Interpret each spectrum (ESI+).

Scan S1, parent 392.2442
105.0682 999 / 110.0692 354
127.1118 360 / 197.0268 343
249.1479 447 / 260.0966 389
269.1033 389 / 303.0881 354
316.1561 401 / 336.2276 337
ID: Best ion formula, uncertain: C22H34NO5+. RT 3.0 min.

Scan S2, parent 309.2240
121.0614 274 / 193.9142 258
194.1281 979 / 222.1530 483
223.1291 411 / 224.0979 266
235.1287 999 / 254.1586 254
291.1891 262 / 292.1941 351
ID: Best ion formula, uncertain: C22H29O+. The call may need more than this one scan. Some main peaks are unassigned, so the spectrum may be mixed. RT 6.2 min.

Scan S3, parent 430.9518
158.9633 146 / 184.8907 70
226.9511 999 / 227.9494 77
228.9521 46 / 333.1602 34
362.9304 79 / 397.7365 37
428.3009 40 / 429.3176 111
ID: Likely inorganic or metal-containing ion. Estimated probability 0.80. RT 10.8 min.

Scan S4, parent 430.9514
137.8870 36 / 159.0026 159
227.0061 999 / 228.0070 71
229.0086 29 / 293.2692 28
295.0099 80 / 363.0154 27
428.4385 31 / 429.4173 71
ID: Likely inorganic or metal-containing ion. This scan alone may not settle the call. Estimated probability 0.70. RT 11.3 min.

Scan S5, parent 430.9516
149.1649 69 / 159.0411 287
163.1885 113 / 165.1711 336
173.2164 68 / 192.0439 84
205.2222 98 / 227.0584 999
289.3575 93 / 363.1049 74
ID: Likely inorganic or metal-containing ion. This scan alone may not settle the call. Estimated probability 0.75. RT 11.5 min.

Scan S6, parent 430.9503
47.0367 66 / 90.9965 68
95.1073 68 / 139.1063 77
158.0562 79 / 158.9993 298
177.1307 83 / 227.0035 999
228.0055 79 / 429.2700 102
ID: Likely inorganic or metal-containing ion. This scan alone may not settle the call. Estimated probability 0.62. RT 11.8 min.

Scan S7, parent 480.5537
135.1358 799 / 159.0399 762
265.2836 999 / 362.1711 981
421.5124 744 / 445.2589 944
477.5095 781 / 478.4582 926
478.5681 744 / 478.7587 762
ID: Best ion formula, uncertain: C33H70N+. This scan alone may not settle the call. RT 11.9 min.

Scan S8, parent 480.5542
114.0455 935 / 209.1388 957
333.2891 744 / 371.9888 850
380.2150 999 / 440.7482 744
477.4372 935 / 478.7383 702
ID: Best ion formula, uncertain: C33H70N+. This scan alone may not settle the call. RT 12.0 min.

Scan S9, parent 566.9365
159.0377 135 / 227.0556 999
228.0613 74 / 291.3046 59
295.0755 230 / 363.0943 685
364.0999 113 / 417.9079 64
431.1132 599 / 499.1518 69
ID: Likely inorganic or metal-containing ion. This scan alone may not settle the call. Estimated probability 0.69. RT 12.2 min.

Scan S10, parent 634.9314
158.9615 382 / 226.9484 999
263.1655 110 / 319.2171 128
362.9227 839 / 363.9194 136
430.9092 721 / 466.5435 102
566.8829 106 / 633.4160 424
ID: Likely inorganic or metal-containing ion. This scan alone may not settle the call. Estimated probability 0.75. RT 12.3 min.

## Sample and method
Organism or sample type: Cyanobacteria
Acquired on: maXis
Preparation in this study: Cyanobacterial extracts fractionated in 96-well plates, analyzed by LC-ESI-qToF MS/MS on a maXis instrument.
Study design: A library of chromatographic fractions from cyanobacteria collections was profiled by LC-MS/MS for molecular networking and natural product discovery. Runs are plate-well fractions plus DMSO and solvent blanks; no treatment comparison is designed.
Run details: method: LC-ESI-qToF MS/MS, maXis
Dataset: Cyanobacteria
